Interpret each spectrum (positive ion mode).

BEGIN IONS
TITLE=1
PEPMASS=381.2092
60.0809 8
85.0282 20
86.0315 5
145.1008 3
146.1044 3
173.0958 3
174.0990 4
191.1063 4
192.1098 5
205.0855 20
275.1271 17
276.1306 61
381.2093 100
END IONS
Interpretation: Best ion formula, uncertain: C20H30NO6+. What was isolated is the M+1 isotope of that ion. (p = 0.51). Eluted at 628 s.

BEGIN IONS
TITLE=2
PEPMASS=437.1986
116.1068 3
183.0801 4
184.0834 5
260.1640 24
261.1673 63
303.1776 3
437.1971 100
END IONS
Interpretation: Precursor loses C6H8O6 to 261.1673. By mass alone: 116.1068 C6H14NO+. Eluted at 647 s.

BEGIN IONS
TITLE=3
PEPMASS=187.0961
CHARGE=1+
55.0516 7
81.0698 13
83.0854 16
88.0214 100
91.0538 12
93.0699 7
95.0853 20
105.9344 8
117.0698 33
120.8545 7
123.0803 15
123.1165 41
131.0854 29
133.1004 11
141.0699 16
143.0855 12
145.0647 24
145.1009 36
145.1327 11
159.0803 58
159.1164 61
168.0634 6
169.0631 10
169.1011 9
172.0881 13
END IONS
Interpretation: Composition C9H15O4+; not identified further. This ion alone may not settle the call. Eluted at 641 s.

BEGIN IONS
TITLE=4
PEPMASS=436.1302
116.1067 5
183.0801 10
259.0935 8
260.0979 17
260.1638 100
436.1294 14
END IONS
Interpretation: Precursor loses C6H8O6 to 260.0979. By mass alone: 116.1067 C6H14NO+. Eluted at 648 s.

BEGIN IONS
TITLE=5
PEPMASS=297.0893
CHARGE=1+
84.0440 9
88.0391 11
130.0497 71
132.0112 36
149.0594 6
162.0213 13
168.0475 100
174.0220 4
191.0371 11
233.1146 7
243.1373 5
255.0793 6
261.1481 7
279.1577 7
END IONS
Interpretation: Precursor loses C5H7NO3 to 168.0475. By mass alone: 130.0497 C5H8NO3+, 88.0391 C3H6NO2+, 84.0440 C4H6NO+. Ranked ion formulas (unconfirmed): C13H17N2O4S+, score 0.41. Eluted at 633 s.

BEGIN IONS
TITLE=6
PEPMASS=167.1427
61.0286 51
67.0543 20 C5H7+
69.0699 44 C5H9+ loss of C6H10O
71.0491 11 C4H7O+ loss of C7H12
71.0855 37 C5H11+ loss of C6H8O
79.0542 17 C6H7+ loss of C5H12O
81.0697 26 C6H9+ loss of C5H10O
83.0490 20 C5H7O+ loss of C6H12
83.0855 12 C6H11+ loss of C5H8O
84.9595 31
93.0698 38 C7H9+ loss of C4H10O
95.0853 15 C7H11+ loss of C4H8O
97.0647 22 C6H9O+ loss of C5H10
99.0802 25 C6H11O+ loss of C5H8
102.9702 9
107.0854 62 C8H11+ loss of C3H8O
110.0352 21
111.0802 18 C7H11O+ loss of C4H8
121.0646 23
121.1011 31 C9H13+ loss of C2H6O
124.0504 40
125.0595 100
139.1116 21 C9H15O+ loss of C2H4
142.0610 25
149.0596 13
149.0965 24
149.1322 86 C11H17+ loss of H2O
167.1427 92 C11H19O+ (precursor)
END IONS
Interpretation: Composition C11H19O+; not identified further. (p = 0.99). Eluted at 647 s.
Possible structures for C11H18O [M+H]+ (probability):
  2-Hexylidenecyclopentanone, CCCCCC=C1CCCC1=O, p=0.07
  Cyclopentanone, 3-methyl-2-(2-pentenyl)-, CCC=CCC1C(=O)CCC1C, p=0.04
  other, p=0.89

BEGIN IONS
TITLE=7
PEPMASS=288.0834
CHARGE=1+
98.0210 12 C2H5NNaO2+
107.0851 11 C8H11+
121.1012 7 C9H13+
132.0116 3
132.1572 3
149.0953 6 C10H13O+
189.0744 4
191.0698 9 C11H11O3+ loss of C2H4NNaO2
216.1281 5
219.0241 5
228.1047 12
242.1200 8
279.2121 3
288.0836 100 C13H15NNaO5+ (precursor)
END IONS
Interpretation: C13H15NNaO5+; most likely C13H15NO5 as [M+Na]+. No structure assigned. Likely class: Carboxylic acids and derivatives. A better scan would help confirm this. (p = 0.90). Eluted at 633 s.
Possible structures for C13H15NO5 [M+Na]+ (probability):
  COc1ccc(C=CC(=O)NCC(=O)O)cc1OC (in silico), p=0.11
  COc1ccc(OC)c(C=CC(=O)NCC(=O)O)c1, p=0.06
  other, p=0.83

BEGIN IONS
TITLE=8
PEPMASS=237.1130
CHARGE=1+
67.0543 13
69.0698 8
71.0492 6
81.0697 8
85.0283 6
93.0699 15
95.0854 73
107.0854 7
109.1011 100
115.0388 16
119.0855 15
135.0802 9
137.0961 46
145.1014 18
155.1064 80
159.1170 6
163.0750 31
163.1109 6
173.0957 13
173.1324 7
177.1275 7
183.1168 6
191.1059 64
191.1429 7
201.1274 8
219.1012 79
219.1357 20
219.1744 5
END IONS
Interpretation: By mass alone: 159.1170 C12H15+, 155.1064 C9H15O2+, 145.1014 C11H13+, 137.0961 C9H13O+, 135.0802 C9H11O+, 119.0855 C9H11+, 115.0388 C5H7O3+, 109.1011 C8H13+, 107.0854 C8H11+, 95.0854 C7H11+, 93.0699 C7H9+, 85.0283 C4H5O2+, 81.0697 C6H9+, 71.0492 C4H7O+, 69.0698 C5H9+, 67.0543 C5H7+. Eluted at 650 s.

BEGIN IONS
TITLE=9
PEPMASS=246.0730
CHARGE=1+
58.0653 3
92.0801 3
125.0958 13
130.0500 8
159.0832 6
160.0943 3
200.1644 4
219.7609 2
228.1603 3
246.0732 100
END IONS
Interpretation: By mass alone: 130.0500 C5H8NO3+, 58.0653 C3H8N+. Eluted at 628 s.

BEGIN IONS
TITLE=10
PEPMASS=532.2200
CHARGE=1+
217.1584 100 C15H21O+
235.1688 78 C15H23O2+
411.2006 12 C21H31O8+
532.2158 5 C24H38NO10S+ (precursor)
END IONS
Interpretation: Best ion formula, uncertain: C24H38NO10S+. (p = 0.67). Eluted at 637 s.

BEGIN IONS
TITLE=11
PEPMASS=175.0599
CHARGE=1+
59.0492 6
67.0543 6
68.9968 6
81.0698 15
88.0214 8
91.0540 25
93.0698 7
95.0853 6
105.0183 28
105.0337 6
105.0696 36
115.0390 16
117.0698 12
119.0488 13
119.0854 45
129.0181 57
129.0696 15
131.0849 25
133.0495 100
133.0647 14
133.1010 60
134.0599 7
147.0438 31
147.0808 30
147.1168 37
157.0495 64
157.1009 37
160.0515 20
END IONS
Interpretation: C7H11O5+; most likely C7H10O5 as [M+H]+. No structure assigned. Eluted at 636 s.

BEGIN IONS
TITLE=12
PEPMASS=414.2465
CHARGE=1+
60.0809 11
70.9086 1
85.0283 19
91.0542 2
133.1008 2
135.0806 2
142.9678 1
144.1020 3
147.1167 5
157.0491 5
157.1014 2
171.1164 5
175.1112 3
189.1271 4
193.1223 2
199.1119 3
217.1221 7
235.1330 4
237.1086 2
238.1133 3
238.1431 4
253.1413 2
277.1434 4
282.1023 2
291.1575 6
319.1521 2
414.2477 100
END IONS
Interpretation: By mass alone: 171.1164 C13H15+, 157.1014 C12H13+, 147.1167 C11H15+, 144.1020 C7H14NO2+, 135.0806 C9H11O+, 133.1008 C10H13+, 91.0542 C7H7+, 85.0283 C4H5O2+, 60.0809 C3H10N+. Ranked ion formulas (unconfirmed): C21H36NO7+, score 0.13. Eluted at 634 s.

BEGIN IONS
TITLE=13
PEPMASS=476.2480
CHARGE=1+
85.0283 20 C4H5O2+
111.1168 4 C8H15+
139.1115 8 C9H15O+
241.1434 19 C13H21O4+
300.1231 5
300.1577 10
300.2164 100 C16H30NO4+
476.2488 29 C22H38NO10+ (precursor)
END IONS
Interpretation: Best ion formula, uncertain: C22H38NO10+. (p = 0.81). Eluted at 644 s.

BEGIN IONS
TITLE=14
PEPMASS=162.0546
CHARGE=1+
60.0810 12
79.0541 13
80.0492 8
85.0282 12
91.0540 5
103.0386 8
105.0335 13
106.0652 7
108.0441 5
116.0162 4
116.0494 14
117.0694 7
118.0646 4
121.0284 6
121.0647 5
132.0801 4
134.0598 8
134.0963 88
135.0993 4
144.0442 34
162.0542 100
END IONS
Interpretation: C9H8NO2+; most likely C9H7NO2 as [M+H]+. No structure assigned. Eluted at 636 s.

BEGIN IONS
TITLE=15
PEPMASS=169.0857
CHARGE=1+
55.0181 6 C3H3O+
67.0542 14 C5H7+
69.0700 4 C5H9+
79.0541 4 C6H7+ loss of C3H6O3
81.0698 28 C6H9+ loss of C3H4O3
85.0645 4 C5H9O+ loss of C4H4O2
91.0541 5 C7H7+ loss of C2H6O3
93.0700 6 C7H9+ loss of C2H4O3
95.0491 4 C6H7O+ loss of C3H6O2
95.0854 32 C7H11+ loss of C2H2O3
97.0647 5 C6H9O+ loss of C3H4O2
100.0755 8
105.0698 17 C8H9+ loss of CH2O2 + H2O
107.0854 18 C8H11+ loss of CH2O3
109.0647 50 C7H9O+ loss of C2H4O2
109.1011 22
111.0803 4 C7H11O+ loss of C2H2O2
113.0594 3 C6H9O2+ loss of C3H4O
123.0803 75 C8H11O+ loss of CH2O2
123.1166 42
125.0596 25 C7H9O2+ loss of C2H4O
133.0648 9 C9H9O+ loss of 2 H2O
133.1010 26
141.0908 8 C8H13O2+ loss of CO
143.0707 4 C7H11O3+ loss of C2H2
151.0753 38 C9H11O2+ loss of H2O
151.1116 23
169.0858 100 C9H13O3+ (precursor)
END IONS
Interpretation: C9H13O3+; most likely C9H12O3 as [M+H]+. No structure assigned. (p = 0.76). Eluted at 627 s.

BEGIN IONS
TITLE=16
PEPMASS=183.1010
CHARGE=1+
57.0337 1 C3H5O+
67.0543 1 C5H7+
69.0697 1 C5H9+
93.0699 1 C7H9+ loss of C3H6O3
95.0853 2 C7H11+ loss of C3H4O3
105.0338 1 C7H5O+ loss of C3H10O2
109.0645 1 C7H9O+ loss of C3H6O2
109.1012 3 C8H13+ loss of C2H2O3
113.9635 4
118.9670 1
119.0855 2 C9H11+ loss of CH2O2 + H2O
123.0804 3 C8H11O+ loss of C2H4O2
123.1168 4
131.9738 1
137.0603 2 C8H9O2+ loss of C2H6O
137.0962 4 C9H13O+ loss of CH2O2
140.0467 1 C7H8O3+•
141.0544 2 C7H9O3+ loss of C3H6
141.0699 3
147.0802 2 C10H11O+ loss of 2 H2O
153.0692 2
155.0853 7
159.9693 2
165.0692 8
165.0906 3 C10H13O2+ loss of H2O
165.1273 2
181.0638 1
183.1013 100 C10H15O3+ (precursor)
END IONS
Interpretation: Composition C10H15O3+; not identified further. (p = 0.99). Eluted at 641 s.

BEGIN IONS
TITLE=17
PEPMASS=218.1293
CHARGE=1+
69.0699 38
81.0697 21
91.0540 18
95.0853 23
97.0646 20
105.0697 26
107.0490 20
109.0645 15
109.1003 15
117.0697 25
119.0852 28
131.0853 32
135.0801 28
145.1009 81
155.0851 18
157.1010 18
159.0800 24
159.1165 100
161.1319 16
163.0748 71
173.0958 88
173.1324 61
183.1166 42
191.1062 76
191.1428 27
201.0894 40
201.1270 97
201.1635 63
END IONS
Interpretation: By mass alone: 173.1324 C13H17+, 161.1319 C12H17+, 159.1165 C12H15+, 157.1010 C12H13+, 145.1009 C11H13+, 135.0801 C9H11O+, 131.0853 C10H11+, 119.0852 C9H11+, 117.0697 C9H9+, 109.0645 C7H9O+, 107.0490 C7H7O+, 105.0697 C8H9+, 97.0646 C6H9O+, 95.0853 C7H11+, 91.0540 C7H7+, 81.0697 C6H9+, 69.0699 C5H9+. Eluted at 631 s.

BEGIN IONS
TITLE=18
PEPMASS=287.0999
81.0700 3 C6H9+
83.0854 4 C6H11+
85.0284 5 C4H5O2+
86.0316 4
87.0326 4
95.0853 3 C7H11+
106.0862 3 C4H12NO2+
107.0490 4 C7H7O+
119.0852 2 C9H11+
121.1010 4 C9H13+
123.0524 9 C4H8N2NaO+
131.0853 4 C10H11+
145.1011 5 C11H13+
151.0476 3 C5H8N2NaO2+
152.0320 4 C5H7NNaO3+
163.1113 8 C11H15O+
169.0579 6 C5H10N2NaO3+
173.0960 6 C12H13O+
181.0681 3
191.1066 15 C12H15O2+ loss of CHN2NaO2
199.0790 3
209.1165 4
228.1196 4
241.1340 2
242.0767 2
269.1888 2
270.0736 15 C13H13NNaO4+ loss of NH3
287.0998 100 C13H16N2NaO4+ (precursor)
END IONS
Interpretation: Best ion formula, uncertain: C13H16N2NaO4+. Likely class: Carboxylic acids and derivatives. (p = 0.69). Eluted at 621 s.
Possible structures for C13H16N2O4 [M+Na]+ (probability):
  Phenylacetylglutamine, NC(=O)CCC(NC(=O)Cc1ccccc1)C(=O)O, p=0.26
  other, p=0.74

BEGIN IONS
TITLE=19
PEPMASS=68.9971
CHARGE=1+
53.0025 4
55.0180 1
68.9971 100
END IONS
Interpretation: Best ion formula, uncertain: C3HO2+. May be an in-source fragment. Eluted at 632 s.

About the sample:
Sample origin: Homo sapiens
Sample: material: urine; treatment: nonsmokers; method: LC-MS/MS positive, data-dependent MS2 setting IE2
Study: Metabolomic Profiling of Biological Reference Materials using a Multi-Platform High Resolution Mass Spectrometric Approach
